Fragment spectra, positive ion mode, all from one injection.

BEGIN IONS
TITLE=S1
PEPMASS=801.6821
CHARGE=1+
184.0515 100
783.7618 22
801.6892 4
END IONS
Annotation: Ion formula probably C46H94N2O6P+. (p = 0.84). Eluted at 1438 s.

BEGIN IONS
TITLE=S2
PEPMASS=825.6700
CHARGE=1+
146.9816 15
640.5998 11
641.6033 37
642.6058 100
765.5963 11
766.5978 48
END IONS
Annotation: Tentatively the lipid SM 41:1;O2 (C46H93N2O6P, [M+Na]+). The selected precursor is its M+2 isotope peak. (p = 0.51). Eluted at 1425 s.

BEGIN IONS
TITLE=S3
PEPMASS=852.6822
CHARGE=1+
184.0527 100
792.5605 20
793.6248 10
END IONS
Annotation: Probably PC O-42:4, C50H94NO7P, as [M+H]+. This scan alone may not settle the call. (p = 0.75). Eluted at 1432 s.

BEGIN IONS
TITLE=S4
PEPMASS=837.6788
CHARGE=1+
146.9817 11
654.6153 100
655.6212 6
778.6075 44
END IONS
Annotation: Probably SM 42:1;O2, C47H95N2O6P, as [M+Na]+. (p = 0.83). Eluted at 1450 s.
Peaks: 146.9817: C2H5NaO4P+; 778.6075: C44H86NNaO6P+

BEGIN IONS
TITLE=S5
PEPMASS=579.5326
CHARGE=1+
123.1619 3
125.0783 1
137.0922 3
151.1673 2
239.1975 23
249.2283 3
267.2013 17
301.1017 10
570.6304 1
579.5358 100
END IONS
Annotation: Ion formula C37H71O4+; adduct and structure open. This scan alone may not settle the call. Eluted at 1456 s.

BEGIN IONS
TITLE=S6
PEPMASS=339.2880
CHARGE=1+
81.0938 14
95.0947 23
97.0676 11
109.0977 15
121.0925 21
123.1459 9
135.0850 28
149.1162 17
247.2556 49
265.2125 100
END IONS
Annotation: Ion formula C21H39O3+; adduct and structure open. This scan alone may not settle the call. Much of the strong signal is not assigned to this ion. Eluted at 1399 s.

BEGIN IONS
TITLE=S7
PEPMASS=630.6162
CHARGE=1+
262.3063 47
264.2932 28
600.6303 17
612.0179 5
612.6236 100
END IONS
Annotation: Ion formula C42H80NO2+; adduct and structure open. This scan alone may not settle the call. Much of the strong signal is not assigned to this ion. Eluted at 1470 s.

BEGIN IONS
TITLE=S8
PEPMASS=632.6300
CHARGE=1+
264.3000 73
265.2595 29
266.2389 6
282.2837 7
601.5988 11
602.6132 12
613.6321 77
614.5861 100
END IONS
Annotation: Ion formula C42H82NO2+; adduct and structure open. This scan alone may not settle the call. Much of the strong signal is not assigned to this ion. Eluted at 1464 s.

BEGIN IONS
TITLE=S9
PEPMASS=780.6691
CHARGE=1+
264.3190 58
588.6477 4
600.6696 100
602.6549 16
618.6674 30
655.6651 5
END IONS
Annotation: Ion formula C47H90NO7+; adduct and structure open. This scan alone may not settle the call. Eluted at 1436 s.

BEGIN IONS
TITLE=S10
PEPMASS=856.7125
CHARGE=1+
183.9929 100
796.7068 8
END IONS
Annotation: Ion formula probably C50H99NO7P+. This scan alone may not settle the call. Eluted at 1480 s.

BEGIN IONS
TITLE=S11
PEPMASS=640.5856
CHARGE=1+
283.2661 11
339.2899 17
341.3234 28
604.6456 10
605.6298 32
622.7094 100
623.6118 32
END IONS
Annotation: Ion formula probably C39H78NO5+. Much of the strong signal is not assigned to this ion. Eluted at 1459 s.

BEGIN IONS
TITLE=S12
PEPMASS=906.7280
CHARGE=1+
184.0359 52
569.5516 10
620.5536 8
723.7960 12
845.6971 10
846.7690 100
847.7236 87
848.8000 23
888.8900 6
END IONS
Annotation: Ion formula probably C54H101NO7P+. This scan alone may not settle the call. Eluted at 1483 s.

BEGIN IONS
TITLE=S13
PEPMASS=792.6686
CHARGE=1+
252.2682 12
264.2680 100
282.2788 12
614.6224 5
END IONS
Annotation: Probably HexCer 42:2;O2, C48H91NO8, as [M+H-H2O]+. (p = 0.82). Eluted at 1405 s.
Peaks: 252.2682: C17H34N+; 264.2680: C18H34N+; 282.2788: C18H36NO+; 614.6224: C42H80NO+

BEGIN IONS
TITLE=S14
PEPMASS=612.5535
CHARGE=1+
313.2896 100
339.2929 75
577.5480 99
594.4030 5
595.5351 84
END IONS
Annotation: Ion formula C37H74NO5+; adduct and structure open. This scan alone may not settle the call. Eluted at 1395 s.

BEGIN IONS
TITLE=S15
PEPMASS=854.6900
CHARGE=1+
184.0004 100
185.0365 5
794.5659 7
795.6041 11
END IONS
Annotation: Tentatively the lipid PC O-42:4 (C50H94NO7P, [M+H]+). The selected precursor is its M+2 isotope peak. (p = 0.53). Eluted at 1436 s.

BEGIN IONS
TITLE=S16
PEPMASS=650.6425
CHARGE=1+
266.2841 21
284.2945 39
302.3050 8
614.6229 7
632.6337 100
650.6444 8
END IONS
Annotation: Tentatively the lipid Cer 42:1;O2 (C42H83NO3, [M+H]+). (p = 0.67). Eluted at 1482 s.
Peaks: 266.2841: C18H36N+; 284.2945: C18H38NO+; 302.3050: C18H40NO2+; 614.6229: C42H80NO+; 632.6337: C42H82NO2+; 650.6444: C42H84NO3+ precursor

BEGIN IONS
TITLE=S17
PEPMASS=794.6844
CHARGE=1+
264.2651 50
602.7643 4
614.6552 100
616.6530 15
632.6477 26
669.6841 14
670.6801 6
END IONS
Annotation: Ion formula C48H92NO7+; adduct and structure open. This scan alone may not settle the call. Eluted at 1471 s.

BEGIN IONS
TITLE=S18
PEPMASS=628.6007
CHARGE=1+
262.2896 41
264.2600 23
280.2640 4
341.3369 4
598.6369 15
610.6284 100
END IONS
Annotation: Ion formula C42H78NO2+; adduct and structure open. This scan alone may not settle the call. Much of the strong signal is not assigned to this ion. Eluted at 1415 s.

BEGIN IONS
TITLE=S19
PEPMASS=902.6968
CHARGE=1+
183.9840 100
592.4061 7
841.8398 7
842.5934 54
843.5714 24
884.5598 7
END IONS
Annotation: Ion formula probably C54H97NO7P+. This scan alone may not settle the call. Much of the strong signal is not assigned to this ion. Eluted at 1413 s.

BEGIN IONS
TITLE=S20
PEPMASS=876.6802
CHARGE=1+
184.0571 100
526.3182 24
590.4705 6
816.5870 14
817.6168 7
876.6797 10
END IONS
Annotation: Ion formula probably C52H95NO7P+. This scan alone may not settle the call. Eluted at 1418 s.

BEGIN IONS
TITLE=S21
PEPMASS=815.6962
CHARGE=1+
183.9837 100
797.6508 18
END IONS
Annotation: Ion formula probably C47H96N2O6P+. Much of the strong signal is not assigned to this ion. Eluted at 1421 s.

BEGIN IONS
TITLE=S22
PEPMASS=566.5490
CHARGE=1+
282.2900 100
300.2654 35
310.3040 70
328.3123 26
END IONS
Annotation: Ion formula probably C36H72NO3+. Eluted at 1404 s.

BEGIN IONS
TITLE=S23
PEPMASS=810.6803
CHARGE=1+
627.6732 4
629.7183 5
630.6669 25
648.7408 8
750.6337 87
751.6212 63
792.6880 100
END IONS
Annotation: Ion formula C48H92NO8+; adduct and structure open. This scan alone may not settle the call. Much of the strong signal is not assigned to this ion. Eluted at 1408 s.

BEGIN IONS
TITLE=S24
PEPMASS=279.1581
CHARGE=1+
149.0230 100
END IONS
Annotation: Ion C16H23O4+, likely [M+H]+ of C16H22O4; structure open. (p = 0.88). Eluted at 1484 s.
Peaks: 149.0230: C8H5O3+
Candidates for C16H22O4 [M+H]+, with the chance of each: Diisobutyl phthalate, CC(C)COC(=O)c1ccccc1C(=O)OCC(C)C, p=0.29; Dibutyl phthalate, CCCCOC(=O)c1ccccc1C(=O)OCCCC, p=0.07; Octyl hydrogen phthalate, CCCCCCCCOC(=O)c1ccccc1C(=O)O, p=0.05; something else, p=0.59

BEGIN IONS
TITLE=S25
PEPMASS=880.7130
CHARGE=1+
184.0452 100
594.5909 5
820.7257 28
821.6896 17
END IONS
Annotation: Ion formula probably C52H99NO7P+. This scan alone may not settle the call. Eluted at 1486 s.

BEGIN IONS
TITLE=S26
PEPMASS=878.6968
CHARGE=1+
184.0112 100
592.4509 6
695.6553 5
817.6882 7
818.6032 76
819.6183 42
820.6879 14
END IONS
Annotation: Ion formula probably C52H97NO7P+. This scan alone may not settle the call. Much of the strong signal is not assigned to this ion. Eluted at 1437 s.

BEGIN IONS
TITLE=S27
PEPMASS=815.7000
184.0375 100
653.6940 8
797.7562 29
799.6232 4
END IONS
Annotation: Tentatively the lipid SM 42:1;O2 (C47H95N2O6P, [M+H]+). This scan alone may not settle the call. (p = 0.67). Eluted at 1478 s.
Peaks: 184.0375: C4H11NO5P+

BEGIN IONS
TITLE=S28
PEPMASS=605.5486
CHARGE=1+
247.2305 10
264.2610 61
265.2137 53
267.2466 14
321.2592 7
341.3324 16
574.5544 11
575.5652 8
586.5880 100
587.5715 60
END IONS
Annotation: Ion formula C39H73O4+; adduct and structure open. This scan alone may not settle the call. Much of the strong signal is not assigned to this ion. Eluted at 1456 s.

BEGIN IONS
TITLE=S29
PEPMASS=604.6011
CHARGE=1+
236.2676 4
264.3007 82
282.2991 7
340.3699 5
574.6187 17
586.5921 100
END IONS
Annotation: Probably Cer 40:1;O2, C40H79NO3, as [M+H-H2O]+. This scan alone may not settle the call. (p = 0.71). Eluted at 1465 s.
Peaks: 586.5921: C40H76NO+

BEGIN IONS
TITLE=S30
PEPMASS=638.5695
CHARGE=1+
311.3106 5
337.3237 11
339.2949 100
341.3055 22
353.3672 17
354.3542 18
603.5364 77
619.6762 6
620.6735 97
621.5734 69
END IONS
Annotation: Ion formula C39H76NO5+; adduct and structure open. Eluted at 1406 s.

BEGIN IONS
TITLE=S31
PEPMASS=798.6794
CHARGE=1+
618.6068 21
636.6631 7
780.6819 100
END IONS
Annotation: Ion formula C47H92NO8+; adduct and structure open. This scan alone may not settle the call. Much of the strong signal is not assigned to this ion. Eluted at 1438 s.

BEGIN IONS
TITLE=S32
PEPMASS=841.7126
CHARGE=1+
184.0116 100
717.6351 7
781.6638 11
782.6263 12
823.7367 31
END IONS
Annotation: Ion formula probably C49H98N2O6P+. This scan alone may not settle the call. Eluted at 1444 s.

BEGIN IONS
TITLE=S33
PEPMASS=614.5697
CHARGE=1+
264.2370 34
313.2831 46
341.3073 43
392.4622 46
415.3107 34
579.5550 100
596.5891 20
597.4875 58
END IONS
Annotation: Ion formula probably C37H76NO5+. Eluted at 1449 s.

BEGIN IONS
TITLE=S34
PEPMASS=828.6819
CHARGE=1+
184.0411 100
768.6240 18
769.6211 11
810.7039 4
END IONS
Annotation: Ion formula C48H95NO7P+; adduct and structure open. This scan alone may not settle the call. Eluted at 1444 s.

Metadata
Species: Homo sapiens
Mass spectrometer: LTQ Velos ETD
Method: LC-MS/MS lipidomics positive mode
Material: blood plasma
Clinical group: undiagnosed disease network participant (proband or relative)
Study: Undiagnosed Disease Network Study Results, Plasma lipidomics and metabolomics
